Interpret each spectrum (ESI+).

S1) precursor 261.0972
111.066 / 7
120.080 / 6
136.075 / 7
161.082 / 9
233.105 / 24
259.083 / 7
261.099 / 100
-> The ion is C12H13N4O3+. This scan alone may not settle the call. It comes off at 206 s.

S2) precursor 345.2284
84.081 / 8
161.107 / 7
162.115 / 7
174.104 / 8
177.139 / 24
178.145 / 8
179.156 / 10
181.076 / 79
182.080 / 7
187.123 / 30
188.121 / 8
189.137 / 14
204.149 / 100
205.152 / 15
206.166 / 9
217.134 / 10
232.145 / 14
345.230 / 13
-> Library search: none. Formula: undetermined. By mass alone: 161.107 C10H13N2+, 84.081 C5H10N+. It comes off at 418 s.

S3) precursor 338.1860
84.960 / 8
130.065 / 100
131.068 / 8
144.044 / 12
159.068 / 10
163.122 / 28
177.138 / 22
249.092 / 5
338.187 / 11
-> Best ion formula, uncertain: C20H24N3O2+. It comes off at 445 s.
Possible structures for C20H23N3O2 [M+H]+ (probability): CCC12CN3CC(C)(CN(C1)C3c1ccc(O)c3ncccc13)C2=O (in silico) (7%) | CCC12CN3CC(C)(CN(C1)C3c1cc3ccccc3[nH]c1=O)C2=O (in silico) (4%) | something else (89%)
Peaks: 130.065 = C9H8N+ | 144.044 = C9H6NO+ | 159.068 = C10H9NO+• | 163.122 = C10H15N2+ | 177.138 = C11H17N2+ | 249.092 = C17H13O2+ (C3H11N3 lost) | 338.187 = C20H24N3O2+ precursor

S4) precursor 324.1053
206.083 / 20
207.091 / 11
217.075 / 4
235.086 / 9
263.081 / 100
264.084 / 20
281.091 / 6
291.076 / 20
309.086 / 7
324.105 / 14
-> [M+H]+ of C18H14N2O4; best candidate, uncertain: COC(=O)c1cc2c([nH]c3ccccc32)c(-c2ccc(CO)o2)n1. The selected precursor is its M+1 isotope peak. It comes off at 495 s.

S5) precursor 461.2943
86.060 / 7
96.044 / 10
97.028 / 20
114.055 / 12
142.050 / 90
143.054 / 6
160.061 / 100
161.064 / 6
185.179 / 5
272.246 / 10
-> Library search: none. Formula: undetermined. By mass alone: 142.050 C6H8NO3+, 114.055 C5H8NO2+, 86.060 C4H8NO+. It comes off at 534 s.

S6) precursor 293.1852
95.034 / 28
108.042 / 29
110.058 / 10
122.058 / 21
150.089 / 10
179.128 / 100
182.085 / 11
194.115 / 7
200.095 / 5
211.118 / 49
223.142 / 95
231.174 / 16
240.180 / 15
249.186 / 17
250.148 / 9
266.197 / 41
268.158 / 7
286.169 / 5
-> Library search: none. Formula: undetermined. It comes off at 560 s.

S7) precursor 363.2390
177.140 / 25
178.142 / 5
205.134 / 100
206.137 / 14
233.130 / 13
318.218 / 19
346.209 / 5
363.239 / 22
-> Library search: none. Formula candidates: C19H31N4O3+, score 0.19. Precursor loses CH3NO to 318.218. It comes off at 604 s.

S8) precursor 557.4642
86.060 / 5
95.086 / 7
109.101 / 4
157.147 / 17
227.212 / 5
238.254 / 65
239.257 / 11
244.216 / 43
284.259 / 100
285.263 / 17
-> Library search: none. Formula candidates: C35H61N2O3+, score 0.16. By mass alone: 95.086 C7H11+, 86.060 C4H8NO+. It comes off at 642 s.

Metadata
Sample origin: Burkholderia
Acquired on: impact
Preparation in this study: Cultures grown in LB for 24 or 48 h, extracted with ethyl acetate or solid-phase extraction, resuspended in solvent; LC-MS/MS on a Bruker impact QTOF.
Extract: ethyl acetate
Strain: Burkholderia cenocepacia K56-2
Medium: LB
Time: 48 h
Project: Burkholderia trimethoprim LB
MassIVE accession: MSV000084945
